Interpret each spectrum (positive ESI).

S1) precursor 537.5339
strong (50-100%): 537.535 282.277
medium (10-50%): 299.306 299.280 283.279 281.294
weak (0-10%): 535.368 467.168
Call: [M+H]+ of C34H68N2O2; a weak lead is N-[2-(hexadecanoylamino)ethyl]hexadecanamide, CCCCCCCCCCCCCCCC(=O)NCCNC(=O)CCCCCCCCCCCCCCC or something close to it. Class: Fatty Acyls. RT 10.4 min.
Annotated peaks: 281.294 C18H37N2+; 282.277 C18H36NO+; 299.306 C18H39N2O+; 537.535 precursor
Candidates for C34H68N2O2 [M+H]+, with the chance of each: N-[2-(hexadecanoylamino)ethyl]hexadecanamide, CCCCCCCCCCCCCCCC(=O)NCCNC(=O)CCCCCCCCCCCCCCC, p=0.64; other, p=0.36

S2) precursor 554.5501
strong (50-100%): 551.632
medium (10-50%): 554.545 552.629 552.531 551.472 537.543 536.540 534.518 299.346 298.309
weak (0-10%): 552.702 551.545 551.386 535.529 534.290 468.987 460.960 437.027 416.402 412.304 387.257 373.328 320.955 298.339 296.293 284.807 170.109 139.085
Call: Best ion formula, uncertain: C35H72NO3+. A better scan would help confirm this. Some main peaks are unassigned, so the spectrum may be mixed. RT 10.2 min.

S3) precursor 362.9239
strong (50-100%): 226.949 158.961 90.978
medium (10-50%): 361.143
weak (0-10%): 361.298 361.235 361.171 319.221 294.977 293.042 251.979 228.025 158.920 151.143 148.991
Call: Likely inorganic or metal-containing ion. RT 10.5 min.

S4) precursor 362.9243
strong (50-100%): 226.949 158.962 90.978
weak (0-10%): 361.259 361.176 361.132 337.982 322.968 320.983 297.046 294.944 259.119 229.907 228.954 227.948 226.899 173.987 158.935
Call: Likely inorganic or metal-containing ion. RT 10.5 min.

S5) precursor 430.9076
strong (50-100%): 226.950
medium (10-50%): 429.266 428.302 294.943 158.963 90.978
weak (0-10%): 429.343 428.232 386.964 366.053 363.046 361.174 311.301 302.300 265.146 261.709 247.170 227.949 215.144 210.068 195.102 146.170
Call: Likely inorganic or metal-containing ion. RT 10.5 min.

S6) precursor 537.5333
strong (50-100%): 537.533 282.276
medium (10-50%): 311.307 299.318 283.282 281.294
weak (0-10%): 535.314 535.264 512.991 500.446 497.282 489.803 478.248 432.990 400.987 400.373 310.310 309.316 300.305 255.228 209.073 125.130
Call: [M+H]+ of C34H68N2O2; a weak lead is N-[2-(hexadecanoylamino)ethyl]hexadecanamide, CCCCCCCCCCCCCCCC(=O)NCCNC(=O)CCCCCCCCCCCCCCC or something close to it. RT 10.4 min.
Annotated peaks: 255.228 C16H31O2+; 281.294 C18H37N2+; 282.276 C18H36NO+; 309.316 C21H41O+; 310.310 C20H40NO+; 311.307 C19H39N2O+; 537.533 precursor
Candidates for C34H68N2O2 [M+H]+, with the chance of each: N-[2-(hexadecanoylamino)ethyl]hexadecanamide, CCCCCCCCCCCCCCCC(=O)NCCNC(=O)CCCCCCCCCCCCCCC, p=0.63; other, p=0.37

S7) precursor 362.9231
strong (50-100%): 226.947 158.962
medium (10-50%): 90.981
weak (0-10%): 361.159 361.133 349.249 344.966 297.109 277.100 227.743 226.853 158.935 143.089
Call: Likely inorganic or metal-containing ion. RT 10.3 min.

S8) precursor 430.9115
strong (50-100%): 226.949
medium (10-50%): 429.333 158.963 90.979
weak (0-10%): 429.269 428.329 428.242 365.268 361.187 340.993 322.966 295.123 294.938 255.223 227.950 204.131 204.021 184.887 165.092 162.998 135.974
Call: Likely inorganic or metal-containing ion. RT 10.5 min.

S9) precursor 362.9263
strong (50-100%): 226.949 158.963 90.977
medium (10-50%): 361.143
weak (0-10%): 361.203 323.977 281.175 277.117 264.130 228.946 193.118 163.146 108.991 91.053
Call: Likely inorganic or metal-containing ion. RT 10.4 min.

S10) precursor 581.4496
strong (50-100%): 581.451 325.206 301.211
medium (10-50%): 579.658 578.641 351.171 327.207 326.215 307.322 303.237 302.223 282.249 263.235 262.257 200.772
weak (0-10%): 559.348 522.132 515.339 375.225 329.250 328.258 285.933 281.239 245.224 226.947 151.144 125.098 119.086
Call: Best ion formula, uncertain: C36H62NaO4+. A better scan would help confirm this. RT 10.1 min.

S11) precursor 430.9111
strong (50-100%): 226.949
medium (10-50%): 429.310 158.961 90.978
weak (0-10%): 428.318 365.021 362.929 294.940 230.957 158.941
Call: Likely inorganic or metal-containing ion. RT 10.5 min.

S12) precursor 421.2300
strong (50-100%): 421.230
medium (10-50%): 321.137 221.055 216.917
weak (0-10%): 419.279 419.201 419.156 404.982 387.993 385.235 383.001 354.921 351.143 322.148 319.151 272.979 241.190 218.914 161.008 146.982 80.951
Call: [M+Na]+ of C18H39O7P; a weak lead is Tri(butoxyethyl)phosphate, CCCCOCCOP(=O)(OCCOCCCC)OCCOCCCC or something close to it. RT 10.1 min.

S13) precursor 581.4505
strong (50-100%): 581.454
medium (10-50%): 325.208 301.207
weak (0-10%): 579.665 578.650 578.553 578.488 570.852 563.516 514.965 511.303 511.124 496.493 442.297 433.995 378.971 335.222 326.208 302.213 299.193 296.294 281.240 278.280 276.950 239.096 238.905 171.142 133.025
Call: Best ion formula, uncertain: C36H62NaO4+. A better scan would help confirm this. RT 10.2 min.

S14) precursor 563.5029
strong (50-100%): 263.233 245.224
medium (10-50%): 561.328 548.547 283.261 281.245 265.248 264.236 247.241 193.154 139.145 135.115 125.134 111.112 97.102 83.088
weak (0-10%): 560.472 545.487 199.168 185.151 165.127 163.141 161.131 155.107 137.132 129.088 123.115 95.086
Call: Composition C36H67O4+; not identified further. Class: Fatty Acyls. A better scan would help confirm this. RT 10.1 min.
Annotated peaks: 95.086 C7H11+; 97.102 C7H13+; 123.115 C9H15+; 135.115 C10H15+; 137.132 C10H17+; 155.107 C9H15O2+; 161.131 C12H17+; 165.127 C11H17O+; 185.151 C11H21O2+; 199.168 C12H23O2+; 245.224 C18H29+; 247.241 C18H31+; 263.233 C18H31O+; 265.248 C18H33O+; 281.245 C18H33O2+; 283.261 C18H35O2+; 545.487 C36H65O3+ (loss of H2O)

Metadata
Organism: Homo sapiens
MS platform: impact
This injection: method: C18 reverse phase, ESI positive, Maxis Impact HD; material: feces; clinical group: healthy; extract: ethanol-water (9:1); time: day 24
Project: Malawi Legume Study
